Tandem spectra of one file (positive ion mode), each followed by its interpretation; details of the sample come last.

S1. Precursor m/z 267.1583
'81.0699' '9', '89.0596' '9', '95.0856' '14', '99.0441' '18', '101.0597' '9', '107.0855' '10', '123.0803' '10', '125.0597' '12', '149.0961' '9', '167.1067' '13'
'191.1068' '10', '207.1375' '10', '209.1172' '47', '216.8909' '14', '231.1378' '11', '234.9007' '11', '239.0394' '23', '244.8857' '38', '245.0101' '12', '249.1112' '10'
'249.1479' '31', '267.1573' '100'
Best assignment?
Losses from the precursor: H2O to 249.1479, 2 H2O to 231.1378, C2H4O2 to 207.1375. Fragments with one fitting formula: 167.1067 C10H15O2+, 149.0961 C10H13O+, 125.0597 C7H9O2+, 123.0803 C8H11O+, 107.0855 C8H11+, 101.0597 C5H9O2+, 99.0441 C5H7O2+, 95.0856 C7H11+, 89.0596 C4H9O2+, 81.0699 C6H9+. Commonly read as 89.0596 (polyethylene glycol unit), though other structures fit. RT 2.5 min.

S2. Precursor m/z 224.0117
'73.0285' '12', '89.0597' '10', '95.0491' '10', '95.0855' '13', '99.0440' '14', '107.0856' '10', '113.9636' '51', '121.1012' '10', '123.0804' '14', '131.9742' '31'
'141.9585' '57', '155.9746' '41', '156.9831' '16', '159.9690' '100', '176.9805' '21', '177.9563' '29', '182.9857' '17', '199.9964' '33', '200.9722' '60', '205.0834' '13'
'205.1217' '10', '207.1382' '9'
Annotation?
Probably not a sample metabolite as such: iron adduct ion, FeC7H10N3O2+. (p = 0.86). RT 2.6 min.

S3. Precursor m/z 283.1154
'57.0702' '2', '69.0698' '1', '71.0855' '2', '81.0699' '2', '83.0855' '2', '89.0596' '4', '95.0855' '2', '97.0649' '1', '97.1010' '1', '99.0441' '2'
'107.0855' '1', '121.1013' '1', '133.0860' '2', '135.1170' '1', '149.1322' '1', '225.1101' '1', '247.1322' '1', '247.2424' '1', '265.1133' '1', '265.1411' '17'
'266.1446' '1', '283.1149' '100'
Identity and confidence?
Ion formula probably C12H20NaO6+. Another ion of the same compound would help confirm this. RT 2.6 min.

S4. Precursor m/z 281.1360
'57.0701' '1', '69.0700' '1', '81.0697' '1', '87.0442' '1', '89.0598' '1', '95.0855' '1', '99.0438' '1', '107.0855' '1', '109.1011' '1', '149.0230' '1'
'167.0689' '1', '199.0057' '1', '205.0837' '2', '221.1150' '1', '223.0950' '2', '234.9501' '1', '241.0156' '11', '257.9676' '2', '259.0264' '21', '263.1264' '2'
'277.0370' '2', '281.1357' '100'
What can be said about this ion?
Ion formula probably C13H22NaO5+. Another ion of the same compound would help confirm this. RT 2.5 min.

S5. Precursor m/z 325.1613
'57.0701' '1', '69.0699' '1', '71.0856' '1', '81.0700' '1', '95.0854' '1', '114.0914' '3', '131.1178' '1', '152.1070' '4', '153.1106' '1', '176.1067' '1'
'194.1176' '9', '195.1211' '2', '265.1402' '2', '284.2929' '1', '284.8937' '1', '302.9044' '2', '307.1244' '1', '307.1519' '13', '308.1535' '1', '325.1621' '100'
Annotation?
Composition C15H26NaO6+; not identified further. This scan alone may not settle the call. RT 2.5 min.

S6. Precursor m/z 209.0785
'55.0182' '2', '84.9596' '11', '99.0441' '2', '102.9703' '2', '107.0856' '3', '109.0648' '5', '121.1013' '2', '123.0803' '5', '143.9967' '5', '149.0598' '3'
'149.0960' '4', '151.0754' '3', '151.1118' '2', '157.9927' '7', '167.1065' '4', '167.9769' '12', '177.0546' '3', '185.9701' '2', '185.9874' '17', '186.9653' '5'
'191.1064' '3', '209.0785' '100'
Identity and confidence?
Composition C9H14NaO4+; not identified further. Another ion of the same compound would help confirm this. RT 2.5 min.

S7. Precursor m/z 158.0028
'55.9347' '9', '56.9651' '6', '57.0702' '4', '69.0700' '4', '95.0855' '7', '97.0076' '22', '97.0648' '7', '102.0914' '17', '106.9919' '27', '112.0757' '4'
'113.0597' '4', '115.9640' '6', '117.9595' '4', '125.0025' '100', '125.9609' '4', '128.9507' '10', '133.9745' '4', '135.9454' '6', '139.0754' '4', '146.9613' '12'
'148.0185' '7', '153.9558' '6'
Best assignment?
No confident match or formula. RT 2.6 min.

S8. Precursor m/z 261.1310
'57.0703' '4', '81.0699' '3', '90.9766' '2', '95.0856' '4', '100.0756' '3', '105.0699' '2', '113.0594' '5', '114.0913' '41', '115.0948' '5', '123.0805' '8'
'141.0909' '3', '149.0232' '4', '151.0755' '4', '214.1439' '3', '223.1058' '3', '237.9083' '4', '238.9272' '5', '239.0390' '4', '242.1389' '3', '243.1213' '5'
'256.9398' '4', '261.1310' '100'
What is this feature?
Ion formula probably C10H22NaO6+. Another ion of the same compound would help confirm this. RT 2.5 min.

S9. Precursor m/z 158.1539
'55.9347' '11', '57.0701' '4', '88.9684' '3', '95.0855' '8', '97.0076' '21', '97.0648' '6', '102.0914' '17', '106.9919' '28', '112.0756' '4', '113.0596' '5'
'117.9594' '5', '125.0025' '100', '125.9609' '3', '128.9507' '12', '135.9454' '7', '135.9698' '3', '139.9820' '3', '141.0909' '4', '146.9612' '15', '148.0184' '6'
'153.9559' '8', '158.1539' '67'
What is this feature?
Ion formula probably C9H20NO+. Much of the strong signal is not assigned to this ion. RT 2.5 min.

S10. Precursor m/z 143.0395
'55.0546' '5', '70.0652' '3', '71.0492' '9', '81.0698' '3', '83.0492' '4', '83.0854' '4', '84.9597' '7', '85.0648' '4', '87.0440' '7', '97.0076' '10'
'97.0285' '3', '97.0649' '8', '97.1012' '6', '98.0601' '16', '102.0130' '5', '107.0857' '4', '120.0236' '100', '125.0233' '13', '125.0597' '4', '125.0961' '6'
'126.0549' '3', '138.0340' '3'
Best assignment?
Fragments with one fitting formula: 98.0601 C5H8NO+, 97.0649 C6H9O+, 71.0492 C4H7O+. RT 2.6 min.

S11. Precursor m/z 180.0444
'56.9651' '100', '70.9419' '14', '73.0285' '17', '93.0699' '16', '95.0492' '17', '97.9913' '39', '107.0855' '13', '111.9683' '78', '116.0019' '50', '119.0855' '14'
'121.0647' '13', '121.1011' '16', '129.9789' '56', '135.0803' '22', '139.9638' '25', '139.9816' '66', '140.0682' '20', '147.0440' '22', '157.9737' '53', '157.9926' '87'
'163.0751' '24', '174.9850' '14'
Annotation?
Fragments with one fitting formula: 73.0285 C3H5O2+. RT 2.6 min.

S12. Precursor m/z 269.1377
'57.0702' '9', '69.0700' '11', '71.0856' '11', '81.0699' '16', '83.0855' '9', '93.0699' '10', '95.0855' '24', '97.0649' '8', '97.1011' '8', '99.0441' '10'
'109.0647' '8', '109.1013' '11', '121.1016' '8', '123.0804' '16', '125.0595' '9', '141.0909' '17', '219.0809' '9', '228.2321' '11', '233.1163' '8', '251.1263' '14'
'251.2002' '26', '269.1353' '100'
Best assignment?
Losses from the precursor: H2O to 251.1263, 2 H2O to 233.1163, C6H10O4 to 123.0804. Fragments with one fitting formula: 141.0909 C8H13O2+, 125.0595 C7H9O2+, 123.0804 C8H11O+, 121.1016 C9H13+, 109.1013 C8H13+, 109.0647 C7H9O+, 99.0441 C5H7O2+, 97.1011 C7H13+, 97.0649 C6H9O+, 95.0855 C7H11+, 93.0699 C7H9+, 83.0855 C6H11+, 81.0699 C6H9+, 71.0856 C5H11+, 69.0700 C5H9+, 57.0702 C4H9+. RT 2.5 min.

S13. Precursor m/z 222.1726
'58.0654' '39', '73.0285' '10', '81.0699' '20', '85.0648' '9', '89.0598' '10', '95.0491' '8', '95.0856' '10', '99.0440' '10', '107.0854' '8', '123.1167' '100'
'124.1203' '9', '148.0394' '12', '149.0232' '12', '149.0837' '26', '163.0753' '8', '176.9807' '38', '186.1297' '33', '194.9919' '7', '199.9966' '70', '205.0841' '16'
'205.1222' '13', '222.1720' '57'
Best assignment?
Fragments with one fitting formula: 58.0654 C3H8N+. RT 2.5 min.

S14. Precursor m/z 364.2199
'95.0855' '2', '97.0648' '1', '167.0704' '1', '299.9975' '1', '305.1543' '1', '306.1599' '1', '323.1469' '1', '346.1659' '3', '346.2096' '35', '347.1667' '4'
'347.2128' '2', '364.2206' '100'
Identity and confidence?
Losses from the precursor: H2O to 346.2096. Fragments with one fitting formula: 95.0855 C7H11+. RT 2.6 min.

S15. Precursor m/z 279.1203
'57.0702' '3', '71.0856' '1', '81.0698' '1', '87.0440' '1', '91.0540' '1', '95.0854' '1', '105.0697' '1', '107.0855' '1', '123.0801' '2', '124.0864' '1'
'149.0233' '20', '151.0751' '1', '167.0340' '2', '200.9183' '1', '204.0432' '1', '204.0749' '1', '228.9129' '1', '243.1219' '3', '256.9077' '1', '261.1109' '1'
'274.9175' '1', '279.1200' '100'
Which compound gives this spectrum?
Ion formula probably C13H20NaO5+. (p = 0.80). RT 2.5 min.
Peaks:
  57.0702 = C4H9+
  71.0856 = C5H11+
  81.0698 = C6H9+
  87.0440 = C4H7O2+
  91.0540 = C7H7+
  95.0854 = C7H11+
  105.0697 = C8H9+
  123.0801 = C8H11O+
  149.0233 = C8H5O3+
  151.0751 = C9H11O2+
  167.0340 = C8H7O4+
  243.1219 = C12H19O5+
  279.1200 = C13H20NaO5+ (precursor)
Ranked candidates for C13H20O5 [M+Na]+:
  CCOC(=O)CCC1(C(=O)OCC)CCCC1=O, p=7%
  CCOC(=O)CC1(C(=O)OCC)CCCCC1=O, p=4%
  something else, p=89%

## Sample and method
MS platform: Q Exactive
Sample: method: C18 positive ESI Q Exactive Plus; run type: pooled QC
Title: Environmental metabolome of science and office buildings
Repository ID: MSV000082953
